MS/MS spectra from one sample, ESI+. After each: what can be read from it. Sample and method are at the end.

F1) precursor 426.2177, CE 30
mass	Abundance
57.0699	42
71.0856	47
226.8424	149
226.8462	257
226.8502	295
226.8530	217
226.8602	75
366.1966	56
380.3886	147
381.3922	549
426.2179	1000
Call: Losses from the precursor: C2H4O2 to 366.1966. Fragments with one fitting formula: 71.0856 C5H11+, 57.0699 C4H9+.

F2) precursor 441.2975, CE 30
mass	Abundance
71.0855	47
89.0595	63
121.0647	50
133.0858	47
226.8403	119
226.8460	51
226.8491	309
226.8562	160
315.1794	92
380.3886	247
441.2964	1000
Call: Fragments with one fitting formula: 133.0858 C6H13O3+, 121.0647 C8H9O+, 89.0595 C4H9O2+, 71.0855 C5H11+. Often a marker: 133.0858 (polyethylene glycol unit), 89.0595 (polyethylene glycol unit); isomers are possible.

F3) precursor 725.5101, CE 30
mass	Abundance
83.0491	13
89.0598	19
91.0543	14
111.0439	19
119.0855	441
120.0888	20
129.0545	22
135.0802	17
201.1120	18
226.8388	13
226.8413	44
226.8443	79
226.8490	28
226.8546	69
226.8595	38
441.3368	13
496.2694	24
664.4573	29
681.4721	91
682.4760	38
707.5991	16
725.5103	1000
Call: Fragments with one fitting formula: 129.0545 C6H9O3+, 119.0855 C9H11+.

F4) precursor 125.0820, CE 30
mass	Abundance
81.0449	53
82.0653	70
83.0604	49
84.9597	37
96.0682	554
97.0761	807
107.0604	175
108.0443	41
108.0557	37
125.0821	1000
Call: C5H9N4+; most likely C5H8N4 as [M+H]+. No structure assigned.

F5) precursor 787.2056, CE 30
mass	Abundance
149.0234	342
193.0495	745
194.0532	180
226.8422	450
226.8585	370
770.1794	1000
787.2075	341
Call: Tentative composition C40H36NO16+. What was isolated is the M+1 isotope of that ion.

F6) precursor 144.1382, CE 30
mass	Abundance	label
57.0699	51	C4H9+ (C4H9NO lost)
58.0652	65	C3H8N+ (C5H10O lost)
60.0808	159	C3H10N+ (C5H8O lost)
67.0543	97	C5H7+ (C3H11NO lost)
70.0651	76	C4H8N+ (C4H10O lost)
84.0808	116	C5H10N+ (C3H8O lost)
85.0649	363	C5H9O+ (C3H9N lost)
98.0600	427
98.0965	375	C6H12N+ (C2H6O lost)
121.9662	184
126.0550	37
144.1382	1000	C8H18NO+ (precursor)
Call: Composition C8H18NO+; not identified further.
Structure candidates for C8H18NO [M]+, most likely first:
trimethyl(5-oxopentyl)azanium, C[N+](C)(C)CCCCC=O 0.10
N,N,N-trimethyl-N-(4-oxopentyl)ammonium, CC(=O)CCC[N+](C)(C)C 0.06
CC(CC=O)C[N+](C)(C)C (in silico) 0.03
none of these 0.81

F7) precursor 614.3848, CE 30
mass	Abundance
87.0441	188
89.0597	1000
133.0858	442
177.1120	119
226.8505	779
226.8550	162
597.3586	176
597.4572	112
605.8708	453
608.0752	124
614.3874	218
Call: Losses from the precursor: NH3 to 597.3586. Fragments with one fitting formula: 133.0858 C6H13O3+, 89.0597 C4H9O2+, 87.0441 C4H7O2+. Often a marker: 133.0858 (polyethylene glycol unit), 89.0597 (polyethylene glycol unit); isomers are possible.

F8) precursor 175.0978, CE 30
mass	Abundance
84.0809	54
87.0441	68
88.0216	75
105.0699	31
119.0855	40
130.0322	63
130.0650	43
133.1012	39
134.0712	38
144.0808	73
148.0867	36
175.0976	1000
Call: Tentative composition C9H11N4+. The call may need more than this one scan.

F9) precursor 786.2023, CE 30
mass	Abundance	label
149.0233	594	C8H5O3+
193.0495	639	C10H9O4+
226.8527	49
341.0653	26
385.0926	52	C20H17O8+
769.1758	1000	C40H33O16+ (NH3 lost)
786.2023	315	C40H36NO16+ (precursor)
Call: [M+NH4]+ of C40H32O16; best candidate, uncertain: O=C1OCCOC(=O)c2ccc(cc2)C(=O)OCCOC(=O)c2ccc(cc2)C(=O)OCCOC(=O)c2ccc(cc2)C(=O)OCCOC(=O)c2ccc1cc2.
Structure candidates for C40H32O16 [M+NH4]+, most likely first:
O=C1OCCOC(=O)c2ccc(cc2)C(=O)OCCOC(=O)c2ccc(cc2)C(=O)OCCOC(=O)c2ccc(cc2)C(=O)OCCOC(=O)c2ccc1cc2 0.50
none of these 0.50

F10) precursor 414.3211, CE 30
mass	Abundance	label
57.0700	258	C4H9+
71.0856	333	C5H11+
85.1013	189	C6H13+
89.0599	497
121.0648	696	C8H9O+
226.8491	1000
271.1536	628	C14H23O5+
397.2952	985	C23H41O5+ (NH3 lost)
Call: Tentative composition C23H44NO5+. The call may need more than this one scan.

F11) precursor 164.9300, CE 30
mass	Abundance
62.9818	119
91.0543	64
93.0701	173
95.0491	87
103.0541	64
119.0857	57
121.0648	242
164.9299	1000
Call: Unknown.

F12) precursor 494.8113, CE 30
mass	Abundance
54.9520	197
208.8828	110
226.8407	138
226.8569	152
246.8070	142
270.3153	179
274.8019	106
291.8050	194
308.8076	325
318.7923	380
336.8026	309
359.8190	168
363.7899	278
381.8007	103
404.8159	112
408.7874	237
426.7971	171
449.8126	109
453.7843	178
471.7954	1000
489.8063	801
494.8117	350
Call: Likely inorganic or metal-containing ion.

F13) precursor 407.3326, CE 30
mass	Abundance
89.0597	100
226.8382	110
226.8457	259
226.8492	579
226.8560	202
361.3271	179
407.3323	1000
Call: Losses from the precursor: CH2O2 to 361.3271. Fragments with one fitting formula: 89.0597 C4H9O2+. Often a marker: 89.0597 (polyethylene glycol unit); isomers are possible.

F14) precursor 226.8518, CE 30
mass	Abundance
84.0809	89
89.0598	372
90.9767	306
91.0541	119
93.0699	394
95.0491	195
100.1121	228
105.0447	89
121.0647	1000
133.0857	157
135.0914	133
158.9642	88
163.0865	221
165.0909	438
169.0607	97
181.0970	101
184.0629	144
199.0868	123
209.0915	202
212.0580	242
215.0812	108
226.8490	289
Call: No annotation.

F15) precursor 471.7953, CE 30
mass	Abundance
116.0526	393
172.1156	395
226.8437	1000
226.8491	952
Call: Likely inorganic or metal-containing ion.

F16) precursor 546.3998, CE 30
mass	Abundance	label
71.0856	248	C5H11+
85.1012	158	C6H13+
89.0597	574
121.0648	169	C8H9O+
133.0858	260
226.8395	544
226.8556	1000
529.3727	659	C29H53O8+ (NH3 lost)
546.4009	975	C29H56NO8+ (precursor)
Call: Tentative composition C29H56NO8+.
Structure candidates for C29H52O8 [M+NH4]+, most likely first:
CCCCCCCCCc1ccc(OCCOCCOCCOCCOCCOCCOCCO)cc1 0.20
none of these 0.80

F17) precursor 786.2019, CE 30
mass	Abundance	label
149.0233	640	C8H5O3+
193.0494	1000	C10H9O4+
226.8419	82
226.8583	68
385.0917	48	C20H17O8+
769.1755	625	C40H33O16+ (NH3 lost)
786.2006	202	C40H36NO16+ (precursor)
Call: [M+NH4]+ of C40H32O16; best candidate, uncertain: O=C1OCCOC(=O)c2ccc(cc2)C(=O)OCCOC(=O)c2ccc(cc2)C(=O)OCCOC(=O)c2ccc(cc2)C(=O)OCCOC(=O)c2ccc1cc2.
Structure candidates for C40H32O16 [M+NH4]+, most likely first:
O=C1OCCOC(=O)c2ccc(cc2)C(=O)OCCOC(=O)c2ccc(cc2)C(=O)OCCOC(=O)c2ccc(cc2)C(=O)OCCOC(=O)c2ccc1cc2 0.50
none of these 0.50

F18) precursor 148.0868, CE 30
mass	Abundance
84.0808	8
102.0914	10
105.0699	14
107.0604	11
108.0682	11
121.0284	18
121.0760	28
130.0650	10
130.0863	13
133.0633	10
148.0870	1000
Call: Composition C8H10N3+; not identified further.

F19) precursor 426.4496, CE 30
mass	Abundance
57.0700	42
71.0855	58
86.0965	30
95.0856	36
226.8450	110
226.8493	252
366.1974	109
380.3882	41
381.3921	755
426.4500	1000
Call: Losses from the precursor: C2H7N to 381.3921. Fragments with one fitting formula: 71.0855 C5H11+, 57.0700 C4H9+.

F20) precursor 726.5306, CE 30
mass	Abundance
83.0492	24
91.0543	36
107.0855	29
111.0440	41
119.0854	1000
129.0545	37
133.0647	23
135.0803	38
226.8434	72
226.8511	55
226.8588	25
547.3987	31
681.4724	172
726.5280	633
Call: Candidate ion formulas, none certain: C44H72NO7+, score 0.75. Assuming C44H72NO7+: fragments: 681.4724 C42H65O7+, 119.0854 C9H11+, 111.0440 C6H7O2+. Losses from the precursor: C2H7N to 681.4724.

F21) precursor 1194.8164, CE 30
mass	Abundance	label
147.0804	25	C10H11O+
149.0597	46	C9H9O2+
163.1118	244	C11H15O+
203.1429	44	C14H19O+
205.1222	44	C13H17O2+
219.1742	447	C15H23O+ (*Cc1cc(C(C)(C)C)c(O)c(C(C)(C)C)c1)
226.8393	37
226.8494	107
226.8556	67
226.8574	26
415.1752	35	C23H27O7+
563.2274	255
619.2901	140
675.3524	139	C40H51O9+
731.4150	171	C44H59O9+
787.4772	57	C48H67O9+
841.4145	27	C49H61O12+
843.5396	39	C52H75O9+
897.4779	36	C53H69O12+
899.6028	39	C56H83O9+
953.5402	40	C57H77O12+
1194.8167	1000	C73H112NO12+ (precursor)
Call: [M+NH4]+ of C73H108O12, probably Antioxidant 1010, CC(C)(C)c1cc(CCC(=O)OCC(COC(=O)CCc2cc(C(C)(C)C)c(O)c(C(C)(C)C)c2)(COC(=O)CCc2cc(C(C)(C)C)c(O)c(C(C)(C)C)c2)COC(=O)CCc2cc(C(C)(C)C)c(O)c(C(C)(C)C)c2)cc(C(C)(C)C)c1O.
Structure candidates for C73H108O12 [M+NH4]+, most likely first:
Antioxidant 1010, CC(C)(C)c1cc(CCC(=O)OCC(COC(=O)CCc2cc(C(C)(C)C)c(O)c(C(C)(C)C)c2)(COC(=O)CCc2cc(C(C)(C)C)c(O)c(C(C)(C)C)c2)COC(=O)CCc2cc(C(C)(C)C)c(O)c(C(C)(C)C)c2)cc(C(C)(C)C)c1O 0.82
none of these 0.18

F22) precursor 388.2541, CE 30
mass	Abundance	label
89.0598	430	C4H9O2+
133.0859	252	C6H13O3+
226.8487	1000
371.2269	623	C16H35O9+ (NH3 lost)
Call: Tentative composition C16H38NO9+.
